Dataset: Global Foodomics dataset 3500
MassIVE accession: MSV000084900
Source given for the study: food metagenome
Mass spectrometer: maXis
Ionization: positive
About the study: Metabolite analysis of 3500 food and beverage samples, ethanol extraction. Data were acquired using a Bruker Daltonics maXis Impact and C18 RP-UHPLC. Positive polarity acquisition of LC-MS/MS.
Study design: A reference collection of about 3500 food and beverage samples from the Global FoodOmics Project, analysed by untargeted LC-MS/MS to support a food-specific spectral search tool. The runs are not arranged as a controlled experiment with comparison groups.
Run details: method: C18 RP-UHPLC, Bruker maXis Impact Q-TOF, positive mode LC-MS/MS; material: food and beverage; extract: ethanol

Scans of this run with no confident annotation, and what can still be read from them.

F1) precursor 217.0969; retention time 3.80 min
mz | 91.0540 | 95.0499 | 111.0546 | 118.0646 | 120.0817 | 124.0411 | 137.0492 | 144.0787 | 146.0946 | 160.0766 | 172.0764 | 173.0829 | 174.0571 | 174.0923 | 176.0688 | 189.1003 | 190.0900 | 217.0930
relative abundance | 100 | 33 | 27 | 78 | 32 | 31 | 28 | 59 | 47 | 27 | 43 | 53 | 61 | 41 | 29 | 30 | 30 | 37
Ion C12H13N2O2+, likely [M+H]+ of C12H12N2O2; structure open.

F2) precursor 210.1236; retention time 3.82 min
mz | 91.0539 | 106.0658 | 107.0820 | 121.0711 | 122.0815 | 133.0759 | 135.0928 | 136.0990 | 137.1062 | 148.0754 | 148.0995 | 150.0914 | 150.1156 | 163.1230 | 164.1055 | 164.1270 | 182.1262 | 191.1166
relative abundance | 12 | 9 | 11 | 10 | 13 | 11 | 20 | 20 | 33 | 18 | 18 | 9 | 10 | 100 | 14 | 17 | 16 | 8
Formula candidates: C10H16N3O2+ (60% of fragment height). Small ions: 163.1230 C10H15N2+, 133.0759 C8H9N2+, 106.0658 C7H8N+, 91.0539 C7H7+.

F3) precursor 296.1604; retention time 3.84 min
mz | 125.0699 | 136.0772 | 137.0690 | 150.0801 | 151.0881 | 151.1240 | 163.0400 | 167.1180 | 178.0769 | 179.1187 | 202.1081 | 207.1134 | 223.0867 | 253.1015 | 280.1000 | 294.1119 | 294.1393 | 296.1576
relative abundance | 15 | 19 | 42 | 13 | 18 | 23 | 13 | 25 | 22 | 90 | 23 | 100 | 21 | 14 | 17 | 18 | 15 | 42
Best ion formula, uncertain: C14H22N3O4+.

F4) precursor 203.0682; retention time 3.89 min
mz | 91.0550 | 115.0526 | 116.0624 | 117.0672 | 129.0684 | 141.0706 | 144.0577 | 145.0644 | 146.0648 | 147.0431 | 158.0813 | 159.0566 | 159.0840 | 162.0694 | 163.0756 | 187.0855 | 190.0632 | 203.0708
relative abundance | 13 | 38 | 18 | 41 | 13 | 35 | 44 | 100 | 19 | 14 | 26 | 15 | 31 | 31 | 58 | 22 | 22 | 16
Ion C10H12NaO3+, likely [M+Na]+ of C10H12O3; structure open. Another ion of the same compound would help confirm this. (p = 0.90).
Fragment ions: 163.0756 C10H11O2+ | 147.0431 C9H7O2+ | 145.0644 C10H9O+ | 144.0577 C10H8O+• | 116.0624 C9H8+• | 91.0550 C7H7+

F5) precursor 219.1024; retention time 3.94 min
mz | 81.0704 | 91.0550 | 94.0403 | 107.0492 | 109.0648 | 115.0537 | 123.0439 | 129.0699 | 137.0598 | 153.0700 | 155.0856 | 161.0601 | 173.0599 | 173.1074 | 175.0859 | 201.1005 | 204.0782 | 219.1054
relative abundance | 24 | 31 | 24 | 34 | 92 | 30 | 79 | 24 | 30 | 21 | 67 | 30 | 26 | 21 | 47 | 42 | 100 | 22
Formula candidates: C13H15O3+ (78% of fragment height). Assuming C13H15O3+: assigned ions: 173.0599 C11H9O2+, 161.0601 C10H9O2+, 155.0856 C12H11+, 153.0700 C12H9+, 137.0598 C8H9O2+, 129.0699 C10H9+, 123.0439 C7H7O2+, 115.0537 C9H7+, 109.0648 C7H9O+, 107.0492 C7H7O+, 91.0550 C7H7+, 81.0704 C6H9+. Neutral losses: C2H6O to 173.0599, CH2O2 + H2O to 155.0856.

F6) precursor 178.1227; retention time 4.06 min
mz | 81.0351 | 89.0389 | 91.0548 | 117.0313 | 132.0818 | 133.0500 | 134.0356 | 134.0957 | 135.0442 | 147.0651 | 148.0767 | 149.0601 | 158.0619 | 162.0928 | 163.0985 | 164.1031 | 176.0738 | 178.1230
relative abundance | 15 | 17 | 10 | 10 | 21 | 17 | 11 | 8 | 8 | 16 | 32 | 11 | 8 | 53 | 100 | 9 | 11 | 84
Ion C11H16NO+, likely [M+H]+ of C11H15NO; structure open.

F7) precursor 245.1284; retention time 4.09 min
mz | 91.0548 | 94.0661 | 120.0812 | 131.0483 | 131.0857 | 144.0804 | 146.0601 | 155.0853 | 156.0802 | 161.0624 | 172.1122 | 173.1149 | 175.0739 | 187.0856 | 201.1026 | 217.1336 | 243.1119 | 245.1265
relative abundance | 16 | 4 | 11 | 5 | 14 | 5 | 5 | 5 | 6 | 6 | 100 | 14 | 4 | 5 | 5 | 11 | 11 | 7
Formula candidates: C14H17N2O2+ (79% of fragment height). Assuming C14H17N2O2+: main product ions: 217.1336 C13H17N2O+, 201.1026 C12H13N2O+, 187.0856 C11H11N2O+, 172.1122 C12H14N+, 156.0802 C11H10N+, 155.0853 C12H11+, 146.0601 C9H8NO+, 144.0804 C10H10N+, 131.0857 C10H11+, 131.0483 C9H7O+, 120.0812 C8H10N+, 91.0548 C7H7+. Neutral losses: CO to 217.1336.

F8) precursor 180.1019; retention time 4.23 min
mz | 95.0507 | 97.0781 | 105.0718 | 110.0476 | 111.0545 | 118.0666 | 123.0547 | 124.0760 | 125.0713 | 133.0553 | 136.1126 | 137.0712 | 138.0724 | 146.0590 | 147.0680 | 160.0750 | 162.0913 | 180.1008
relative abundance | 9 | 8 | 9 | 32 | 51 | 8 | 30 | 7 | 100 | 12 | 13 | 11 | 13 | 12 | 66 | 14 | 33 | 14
Ion C10H14NO2+, likely [M+H]+ of C10H13NO2; structure open. Some main peaks are unassigned, so the spectrum may be mixed.

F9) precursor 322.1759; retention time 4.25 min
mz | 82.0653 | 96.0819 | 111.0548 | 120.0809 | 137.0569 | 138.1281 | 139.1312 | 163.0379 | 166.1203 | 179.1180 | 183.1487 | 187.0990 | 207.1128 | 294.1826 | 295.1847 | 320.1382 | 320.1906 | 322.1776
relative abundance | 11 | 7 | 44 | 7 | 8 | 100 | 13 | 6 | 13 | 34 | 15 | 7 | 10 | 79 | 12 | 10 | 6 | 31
Best ion formula, uncertain: C16H24N3O4+. The call may need more than this one scan. (p = 0.63).
Fragment ions: 322.1776 C16H24N3O4+ precursor | 294.1826 C15H24N3O3+ | 207.1128 C11H15N2O2+ | 183.1487 C10H19N2O+ | 179.1180 C10H15N2O+ | 138.1281 C9H16N+ | 120.0809 C8H10N+ | 111.0548 C5H7N2O+ | 82.0653 C5H8N+

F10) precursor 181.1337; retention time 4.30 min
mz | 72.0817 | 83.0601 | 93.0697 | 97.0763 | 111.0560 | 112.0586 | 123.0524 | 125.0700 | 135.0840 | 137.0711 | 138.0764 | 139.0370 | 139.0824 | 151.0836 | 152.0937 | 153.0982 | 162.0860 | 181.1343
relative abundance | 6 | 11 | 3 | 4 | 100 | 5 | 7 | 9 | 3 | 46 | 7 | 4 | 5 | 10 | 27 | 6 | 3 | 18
Ion C10H17N2O+, likely [M+H]+ of C10H16N2O; structure open. (p = 0.84).
Fragment ions: 181.1343 C10H17N2O+ precursor | 152.0937 C8H12N2O+• | 137.0711 C7H9N2O+ | 125.0700 C6H9N2O+ | 111.0560 C5H7N2O+ | 83.0601 C4H7N2+ | 72.0817 C4H10N+

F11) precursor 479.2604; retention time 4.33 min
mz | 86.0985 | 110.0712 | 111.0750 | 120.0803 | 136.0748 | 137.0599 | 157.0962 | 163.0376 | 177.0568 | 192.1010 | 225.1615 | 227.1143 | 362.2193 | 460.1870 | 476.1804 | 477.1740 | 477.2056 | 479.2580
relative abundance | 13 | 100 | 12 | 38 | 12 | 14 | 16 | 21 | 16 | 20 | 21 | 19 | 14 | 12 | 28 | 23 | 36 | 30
Small ions: 120.0803 C8H10N+. Possible markers: 120.0803 (phenylalanine immonium).

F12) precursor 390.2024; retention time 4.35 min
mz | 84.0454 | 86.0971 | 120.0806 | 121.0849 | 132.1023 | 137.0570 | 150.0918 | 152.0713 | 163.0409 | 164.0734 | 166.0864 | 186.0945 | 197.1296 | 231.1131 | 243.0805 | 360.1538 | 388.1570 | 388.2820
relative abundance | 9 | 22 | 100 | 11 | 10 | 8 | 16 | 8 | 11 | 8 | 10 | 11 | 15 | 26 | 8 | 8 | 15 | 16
Best ion formula, uncertain: C20H28N3O5+. (p = 0.62).
Fragment ions: 360.1538 C18H22N3O5+ | 243.0805 C18H11O+ | 231.1131 C13H15N2O2+ | 166.0864 C9H12NO2+ | 152.0713 C8H10NO2+ | 150.0918 C9H12NO+ | 132.1023 C6H14NO2+ | 120.0806 C8H10N+ | 86.0971 C5H12N+

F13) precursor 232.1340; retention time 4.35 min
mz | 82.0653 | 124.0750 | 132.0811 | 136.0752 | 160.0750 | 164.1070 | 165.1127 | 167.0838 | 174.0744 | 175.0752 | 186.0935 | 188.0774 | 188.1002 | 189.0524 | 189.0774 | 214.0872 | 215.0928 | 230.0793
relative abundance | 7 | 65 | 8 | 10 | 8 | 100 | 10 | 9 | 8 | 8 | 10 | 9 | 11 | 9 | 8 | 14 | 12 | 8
Ion C14H18NO2+, likely [M+H]+ of C14H17NO2; structure open. (p = 0.87).
Fragment ions: 175.0752 C11H11O2+ | 164.1070 C10H14NO+ | 160.0750 C10H10NO+ | 136.0752 C8H10NO+ | 132.0811 C9H10N+ | 124.0750 C7H10NO+ | 82.0653 C5H8N+

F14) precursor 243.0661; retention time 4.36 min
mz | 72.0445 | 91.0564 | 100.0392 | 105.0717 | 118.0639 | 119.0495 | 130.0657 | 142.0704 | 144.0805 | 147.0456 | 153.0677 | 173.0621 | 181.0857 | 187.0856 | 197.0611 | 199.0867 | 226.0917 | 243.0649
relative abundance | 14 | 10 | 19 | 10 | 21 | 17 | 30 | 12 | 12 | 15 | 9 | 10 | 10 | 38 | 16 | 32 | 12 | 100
Neutral losses: CH2O2 to 197.0611. Small ions: 100.0392 C4H6NO2+, 72.0445 C3H6NO+.

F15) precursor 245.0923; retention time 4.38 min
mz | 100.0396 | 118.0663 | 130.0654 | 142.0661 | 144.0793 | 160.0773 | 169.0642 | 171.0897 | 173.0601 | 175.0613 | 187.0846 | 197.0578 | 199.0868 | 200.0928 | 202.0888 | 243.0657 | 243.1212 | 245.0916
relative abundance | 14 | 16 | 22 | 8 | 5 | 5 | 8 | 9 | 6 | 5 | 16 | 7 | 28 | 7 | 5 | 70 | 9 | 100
Ion C13H13N2O3+, likely [M+H]+ of C13H12N2O3; structure open.

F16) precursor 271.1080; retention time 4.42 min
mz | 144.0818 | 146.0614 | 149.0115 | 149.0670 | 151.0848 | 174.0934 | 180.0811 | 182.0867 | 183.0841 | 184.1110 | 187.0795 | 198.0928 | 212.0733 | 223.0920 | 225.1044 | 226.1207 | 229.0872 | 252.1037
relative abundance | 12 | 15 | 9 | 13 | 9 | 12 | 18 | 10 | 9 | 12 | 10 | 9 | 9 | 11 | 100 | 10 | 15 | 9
Best ion formula, uncertain: C15H15N2O3+. A better scan would help confirm this.

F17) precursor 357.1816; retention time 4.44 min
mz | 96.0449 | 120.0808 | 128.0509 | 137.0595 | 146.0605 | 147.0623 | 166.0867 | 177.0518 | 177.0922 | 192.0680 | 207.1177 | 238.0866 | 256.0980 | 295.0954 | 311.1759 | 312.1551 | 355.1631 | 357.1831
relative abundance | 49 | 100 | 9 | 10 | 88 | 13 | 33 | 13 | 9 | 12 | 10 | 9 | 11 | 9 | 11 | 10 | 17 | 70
Neutral losses: CH2O2 to 311.1759. Small ions: 120.0808 C8H10N+, 96.0449 C5H6NO+. Possible markers: 120.0808 (phenylalanine immonium).

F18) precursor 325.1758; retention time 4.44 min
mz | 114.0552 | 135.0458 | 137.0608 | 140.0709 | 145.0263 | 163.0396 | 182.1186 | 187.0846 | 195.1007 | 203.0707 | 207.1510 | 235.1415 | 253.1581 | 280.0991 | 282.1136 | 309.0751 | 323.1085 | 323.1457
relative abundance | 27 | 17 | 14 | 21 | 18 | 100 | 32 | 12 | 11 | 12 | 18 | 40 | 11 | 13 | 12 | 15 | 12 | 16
Small ions: 140.0709 C7H10NO2+, 114.0552 C5H8NO2+.

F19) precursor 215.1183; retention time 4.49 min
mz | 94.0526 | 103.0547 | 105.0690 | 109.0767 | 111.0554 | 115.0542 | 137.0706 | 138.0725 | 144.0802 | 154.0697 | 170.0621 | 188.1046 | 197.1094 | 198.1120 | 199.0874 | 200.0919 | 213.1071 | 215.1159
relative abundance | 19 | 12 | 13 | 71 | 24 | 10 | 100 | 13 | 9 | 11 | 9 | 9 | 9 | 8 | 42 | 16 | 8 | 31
Ion C13H15N2O+, likely [M+H]+ of C13H14N2O; structure open. (p = 0.82).
Fragment ions: 215.1159 C13H15N2O+ precursor | 199.0874 C12H11N2O+ | 144.0802 C10H10N+ | 137.0706 C7H9N2O+ | 115.0542 C9H7+ | 111.0554 C5H7N2O+ | 109.0767 C6H9N2+ | 105.0690 C8H9+ | 103.0547 C8H7+ | 94.0526 C5H6N2+•
Ranked candidates for C13H14N2O [M+H]+: 14% Butrepyrazinone, Cc1nc(Cc2ccccc2)c(=O)[nH]c1C | 86% not listed

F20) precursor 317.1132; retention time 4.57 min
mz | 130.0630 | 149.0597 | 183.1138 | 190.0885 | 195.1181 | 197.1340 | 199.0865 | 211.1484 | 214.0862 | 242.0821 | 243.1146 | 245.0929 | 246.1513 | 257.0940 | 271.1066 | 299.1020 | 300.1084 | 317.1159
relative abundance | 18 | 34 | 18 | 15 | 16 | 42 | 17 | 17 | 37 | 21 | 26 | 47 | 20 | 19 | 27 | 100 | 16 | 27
Ion C16H17N2O5+, likely [M+H]+ of C16H16N2O5; structure open. (p = 0.82).
Fragment ions: 317.1159 C16H17N2O5+ precursor | 300.1084 C16H16N2O4+• | 299.1020 C16H15N2O4+ | 271.1066 C15H15N2O3+ | 245.0929 C13H13N2O3+ | 242.0821 C14H12NO3+ | 214.0862 C13H12NO2+ | 199.0865 C12H11N2O+ | 149.0597 C9H9O2+

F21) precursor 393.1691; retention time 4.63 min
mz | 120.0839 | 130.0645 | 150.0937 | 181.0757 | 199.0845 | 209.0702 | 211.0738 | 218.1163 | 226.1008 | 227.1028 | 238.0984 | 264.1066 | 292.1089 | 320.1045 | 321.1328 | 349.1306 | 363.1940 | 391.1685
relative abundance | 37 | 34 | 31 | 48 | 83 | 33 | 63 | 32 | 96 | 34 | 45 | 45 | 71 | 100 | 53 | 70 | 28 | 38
Formula candidates: C16H29N2O7S+ (86% of fragment height). Small ions: 130.0645 C9H8N+. Possible markers: 130.0645 (indole methylene).

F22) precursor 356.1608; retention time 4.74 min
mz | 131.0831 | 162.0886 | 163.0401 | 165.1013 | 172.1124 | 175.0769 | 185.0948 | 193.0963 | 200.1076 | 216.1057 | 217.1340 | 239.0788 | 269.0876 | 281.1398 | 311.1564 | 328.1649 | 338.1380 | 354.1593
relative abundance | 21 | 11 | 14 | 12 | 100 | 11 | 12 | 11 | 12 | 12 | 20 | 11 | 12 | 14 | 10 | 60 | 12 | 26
Best ion formula, uncertain: C19H22N3O4+. (p = 0.56).
Fragment ions: 328.1649 C18H22N3O3+ | 281.1398 C18H19NO2+• | 217.1340 C13H17N2O+ | 200.1076 C13H14NO+ | 193.0963 C10H13N2O2+ | 172.1124 C12H14N+ | 165.1013 C9H13N2O+

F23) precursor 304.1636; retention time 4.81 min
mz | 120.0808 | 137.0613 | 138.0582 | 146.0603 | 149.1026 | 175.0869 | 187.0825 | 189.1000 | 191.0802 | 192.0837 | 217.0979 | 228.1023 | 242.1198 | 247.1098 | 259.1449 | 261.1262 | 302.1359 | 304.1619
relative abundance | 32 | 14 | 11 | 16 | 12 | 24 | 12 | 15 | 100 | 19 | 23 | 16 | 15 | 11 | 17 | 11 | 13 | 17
Best ion formula, uncertain: C14H23N3NaO3+. Another ion of the same compound would help confirm this. (p = 0.61).
Fragment ions: 304.1619 C14H23N3NaO3+ precursor | 217.0979 C12H13N2O2+ | 191.0802 C10H11N2O2+ | 189.1000 C9H14N2NaO+ | 175.0869 C10H11N2O+ | 146.0603 C9H8NO+ | 120.0808 C8H10N+

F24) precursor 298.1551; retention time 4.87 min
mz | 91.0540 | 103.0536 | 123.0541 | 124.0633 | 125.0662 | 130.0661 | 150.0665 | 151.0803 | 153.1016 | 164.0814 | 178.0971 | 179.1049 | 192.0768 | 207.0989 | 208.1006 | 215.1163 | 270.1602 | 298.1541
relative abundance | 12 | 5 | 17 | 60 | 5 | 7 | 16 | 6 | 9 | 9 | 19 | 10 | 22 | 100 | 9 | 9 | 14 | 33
Formula candidates: C17H20N3O2+ (76% of fragment height). The first would be C17H19N3O2 as [M+H]+. Assuming C17H20N3O2+: assigned ions: 270.1602 C16H20N3O+, 192.0768 C9H10N3O2+, 178.0971 C9H12N3O+, 164.0814 C8H10N3O+, 153.1016 C8H13N2O+, 150.0665 C7H8N3O+, 103.0536 C8H7+, 91.0540 C7H7+. Neutral losses: CO to 270.1602.

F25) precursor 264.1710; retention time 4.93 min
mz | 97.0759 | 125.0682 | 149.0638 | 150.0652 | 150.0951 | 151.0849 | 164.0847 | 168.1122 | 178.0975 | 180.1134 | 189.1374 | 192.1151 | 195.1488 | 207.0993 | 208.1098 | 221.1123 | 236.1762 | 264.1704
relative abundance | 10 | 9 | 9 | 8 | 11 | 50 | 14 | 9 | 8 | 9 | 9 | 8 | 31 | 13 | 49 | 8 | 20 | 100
Neutral losses: CO to 236.1762, C2H5NO2 to 189.1374. Small ions: 168.1122 C8H14N3O+, 97.0759 C5H9N2+.
